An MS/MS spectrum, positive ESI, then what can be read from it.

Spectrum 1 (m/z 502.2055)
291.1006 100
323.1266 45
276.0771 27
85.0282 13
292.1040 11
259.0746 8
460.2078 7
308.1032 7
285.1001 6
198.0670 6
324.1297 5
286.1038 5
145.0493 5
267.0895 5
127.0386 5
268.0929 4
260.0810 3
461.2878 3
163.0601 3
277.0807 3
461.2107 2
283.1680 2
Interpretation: Ion formula probably C26H32NO9+. (p = 0.87). Observed at 4.3 min.
Assigned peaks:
- 323.1266 = C20H19O4+
- 291.1006 = C19H15O3+
- 276.0771 = C18H12O3+•
- 259.0746 = C18H11O2+
- 145.0493 = C6H9O4+
- 127.0386 = C6H7O3+
- 85.0282 = C4H5O2+

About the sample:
Organism or sample type: Alternaria
Instrument: Q Exactive
Method: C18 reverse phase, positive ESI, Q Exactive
Material: fungal culture extract
Time: 3 weeks
Extract: ethyl acetate
Data set: Chemical and Genetic Fungal Diversity
Tags: LCMS, ALTERNARIA
Repository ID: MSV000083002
